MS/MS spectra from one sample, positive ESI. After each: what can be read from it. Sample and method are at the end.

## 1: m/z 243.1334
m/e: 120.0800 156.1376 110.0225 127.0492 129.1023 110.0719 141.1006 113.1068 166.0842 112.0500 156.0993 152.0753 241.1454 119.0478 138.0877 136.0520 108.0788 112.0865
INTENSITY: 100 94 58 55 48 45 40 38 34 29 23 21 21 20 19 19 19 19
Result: Best ion formula, uncertain: C11H19N2O4+. This scan alone may not settle the call. Elutes at 0.6 min.
Peak formulas, by exact mass: 110.0225 C5H4NO2+; 113.1068 C6H13N2+; 119.0478 C8H7O+; 127.0492 C5H7N2O2+; 129.1023 C6H13N2O+; 141.1006 C7H13N2O+; 156.1376 C9H18NO+ (loss of C2HNO3)

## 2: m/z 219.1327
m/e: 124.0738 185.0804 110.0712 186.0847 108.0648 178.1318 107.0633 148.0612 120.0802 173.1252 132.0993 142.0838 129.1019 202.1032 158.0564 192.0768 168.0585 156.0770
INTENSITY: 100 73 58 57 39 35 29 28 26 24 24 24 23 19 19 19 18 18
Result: The ion at 110.0712 would be the monomer if this is a proton-bound dimer. Fragments with one fitting formula: 108.0648 C3H10NO3+. Formula: undetermined. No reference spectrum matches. Elutes at 0.6 min.

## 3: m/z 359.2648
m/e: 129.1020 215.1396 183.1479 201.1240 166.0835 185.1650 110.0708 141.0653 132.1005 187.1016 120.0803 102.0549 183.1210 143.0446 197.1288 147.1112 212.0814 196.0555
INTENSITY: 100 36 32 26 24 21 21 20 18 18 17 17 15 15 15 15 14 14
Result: Fragments with one fitting formula: 147.1112 C6H15N2O2+, 102.0549 C4H8NO2+. Formula: undetermined. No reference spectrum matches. Elutes at 0.7 min.

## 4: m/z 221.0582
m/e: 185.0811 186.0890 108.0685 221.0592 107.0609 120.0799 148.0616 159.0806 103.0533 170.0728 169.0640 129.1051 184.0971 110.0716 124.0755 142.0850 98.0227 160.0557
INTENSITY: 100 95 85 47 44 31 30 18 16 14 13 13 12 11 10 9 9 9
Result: Ion C10H10ClN4+, likely [M+H]+ of C10H9ClN4; structure open. This scan alone may not settle the call. Elutes at 0.7 min.
Candidates for C10H9ClN4 [M+H]+, with the chance of each: 4-N-(6-chloropyridazin-3-yl)benzene-1,4-diamine, Nc1ccc(Nc2ccc(Cl)nn2)cc1 (26%); 4-N-(5-chloropyrimidin-2-yl)benzene-1,4-diamine, Nc1ccc(Nc2ncc(Cl)cn2)cc1 (4%); Nc1ccc(Nc2nccc(Cl)n2)cc1 (in silico) (3%); other (67%)
Peak formulas, by exact mass: 103.0533 C8H7+; 107.0609 C6H7N2+; 110.0716 C5H8N3+; 170.0728 C10H8N3+ (loss of H2ClN); 185.0811 C10H9N4+ (loss of HCl); 221.0592 precursor

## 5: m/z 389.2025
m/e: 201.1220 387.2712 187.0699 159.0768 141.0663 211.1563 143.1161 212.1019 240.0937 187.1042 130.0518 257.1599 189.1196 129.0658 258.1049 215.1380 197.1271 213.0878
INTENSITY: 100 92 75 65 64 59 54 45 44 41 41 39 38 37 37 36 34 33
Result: Mass differences fit C5H8O4 to 257.1599. Formula: undetermined. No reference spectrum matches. Elutes at 0.8 min.

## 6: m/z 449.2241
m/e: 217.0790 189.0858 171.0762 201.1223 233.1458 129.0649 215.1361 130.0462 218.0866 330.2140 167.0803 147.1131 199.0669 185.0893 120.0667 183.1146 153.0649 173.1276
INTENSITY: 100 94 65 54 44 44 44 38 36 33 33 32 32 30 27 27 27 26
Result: Formula: undetermined. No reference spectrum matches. Elutes at 0.8 min.

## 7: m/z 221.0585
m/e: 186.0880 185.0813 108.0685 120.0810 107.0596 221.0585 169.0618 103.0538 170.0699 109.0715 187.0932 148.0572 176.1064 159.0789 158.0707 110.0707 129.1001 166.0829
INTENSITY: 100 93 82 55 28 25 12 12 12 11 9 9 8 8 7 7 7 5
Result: Ion C10H10ClN4+, likely [M+H]+ of C10H9ClN4; structure open. Elutes at 0.8 min.
Candidates for C10H9ClN4 [M+H]+, with the chance of each: 4-N-(6-chloropyridazin-3-yl)benzene-1,4-diamine, Nc1ccc(Nc2ccc(Cl)nn2)cc1 (11%); Nc1ccc(Nc2nccc(Cl)n2)cc1 (in silico) (5%); other (84%)
Peak formulas, by exact mass: 103.0538 C8H7+; 107.0596 C6H7N2+; 158.0707 C9H8N3+ (loss of CH2ClN); 170.0699 C10H8N3+ (loss of H2ClN); 185.0813 C10H9N4+ (loss of HCl); 221.0585 precursor

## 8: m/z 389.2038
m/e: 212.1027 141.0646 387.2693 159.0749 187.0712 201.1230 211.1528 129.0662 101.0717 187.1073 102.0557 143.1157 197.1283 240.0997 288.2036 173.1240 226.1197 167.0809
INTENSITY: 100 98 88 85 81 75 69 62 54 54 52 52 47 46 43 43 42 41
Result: Fragments with one fitting formula: 102.0557 C4H8NO2+, 101.0717 C4H9N2O+. Formula: undetermined. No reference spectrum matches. Elutes at 0.8 min.

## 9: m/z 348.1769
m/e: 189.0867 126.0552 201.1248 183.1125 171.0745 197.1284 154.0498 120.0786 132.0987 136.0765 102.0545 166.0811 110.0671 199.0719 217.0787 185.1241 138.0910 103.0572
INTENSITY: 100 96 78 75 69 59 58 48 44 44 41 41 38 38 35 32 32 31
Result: Fragments with one fitting formula: 102.0545 C4H8NO2+. Formula: undetermined. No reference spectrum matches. Elutes at 0.8 min.

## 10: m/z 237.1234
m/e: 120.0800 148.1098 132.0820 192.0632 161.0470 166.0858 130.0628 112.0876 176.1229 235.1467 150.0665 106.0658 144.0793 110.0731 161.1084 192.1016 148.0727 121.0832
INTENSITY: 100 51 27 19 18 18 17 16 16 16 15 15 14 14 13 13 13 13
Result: Best ion formula, uncertain: C12H17N2O3+. Elutes at 0.8 min.
Peak formulas, by exact mass: 106.0658 C7H8N+; 132.0820 C9H10N+; 144.0793 C10H10N+ (loss of C2H7NO3); 161.1084 C10H13N2+ (loss of C2H4O3); 166.0858 C9H12NO2+ (loss of C3H5NO); 192.1016 C11H14NO2+ (loss of CH3NO)

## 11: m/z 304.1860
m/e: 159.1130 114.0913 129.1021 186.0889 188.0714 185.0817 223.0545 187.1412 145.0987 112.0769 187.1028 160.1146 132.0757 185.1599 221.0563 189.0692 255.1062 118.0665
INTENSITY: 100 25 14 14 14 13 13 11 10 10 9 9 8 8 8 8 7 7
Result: Tentative formulas, best first: C13H26N3O5+ (61% of fragment height). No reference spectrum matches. Elutes at 0.9 min.

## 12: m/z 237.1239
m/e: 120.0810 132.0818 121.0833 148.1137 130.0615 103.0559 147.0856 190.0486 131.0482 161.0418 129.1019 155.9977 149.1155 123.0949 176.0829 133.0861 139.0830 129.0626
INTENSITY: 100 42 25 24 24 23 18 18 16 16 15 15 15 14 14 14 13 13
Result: Ion C12H17N2O3+, likely [M+H]+ of C12H16N2O3; structure open. Likely class: Carboxylic acids and derivatives. This scan alone may not settle the call. Elutes at 0.9 min.
Candidates for C12H16N2O3 [M+H]+, with the chance of each: Ala-phe, CC(N)C(=O)NC(Cc1ccccc1)C(=O)O (28%); beta-Ala-Phe, NCCC(=O)NC(Cc1ccccc1)C(=O)O (6%); other (66%)
Peak formulas, by exact mass: 103.0559 C8H7+; 129.1019 C6H13N2O+; 131.0482 C9H7O+; 132.0818 C9H10N+; 148.1137 C10H14N+ (loss of C2H3NO3)

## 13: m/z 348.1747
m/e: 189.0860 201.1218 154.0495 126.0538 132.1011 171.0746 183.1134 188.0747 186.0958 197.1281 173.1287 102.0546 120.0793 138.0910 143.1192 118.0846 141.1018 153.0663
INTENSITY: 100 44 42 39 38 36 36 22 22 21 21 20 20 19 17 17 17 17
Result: Fragments with one fitting formula: 118.0846 C5H12NO2+, 102.0546 C4H8NO2+. Formula: undetermined. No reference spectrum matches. Elutes at 0.9 min.

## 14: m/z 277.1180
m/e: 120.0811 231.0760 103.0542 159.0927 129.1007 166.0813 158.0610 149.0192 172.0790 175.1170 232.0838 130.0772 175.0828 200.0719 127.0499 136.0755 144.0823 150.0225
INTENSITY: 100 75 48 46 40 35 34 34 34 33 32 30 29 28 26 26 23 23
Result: Ion C14H17N2O4+, likely [M+H]+ of C14H16N2O4; structure open. Elutes at 1.0 min.
Peak formulas, by exact mass: 103.0542 C8H7+; 127.0499 C5H7N2O2+; 129.1007 C6H13N2O+; 136.0755 C8H10NO+; 144.0823 C10H10N+; 158.0610 C10H8NO+; 159.0927 C10H11N2+; 200.0719 C12H10NO2+ (loss of C2H7NO2); 231.0760 C12H11N2O3+ (loss of C2H6O)

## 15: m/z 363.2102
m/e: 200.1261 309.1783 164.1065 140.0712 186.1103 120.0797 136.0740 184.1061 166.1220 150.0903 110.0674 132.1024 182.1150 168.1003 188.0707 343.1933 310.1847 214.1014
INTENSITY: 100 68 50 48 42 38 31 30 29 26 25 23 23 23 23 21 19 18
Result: Mass differences fit 3 H2O to 309.1783. Formula: undetermined. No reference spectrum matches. Elutes at 1.0 min.

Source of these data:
Organism: Homo sapiens
Acquired on: maXis
Study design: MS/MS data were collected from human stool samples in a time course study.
Method: maXis instrument, MS/MS
Material: stool
Study: Human Stool Study from Human Stool
Accession: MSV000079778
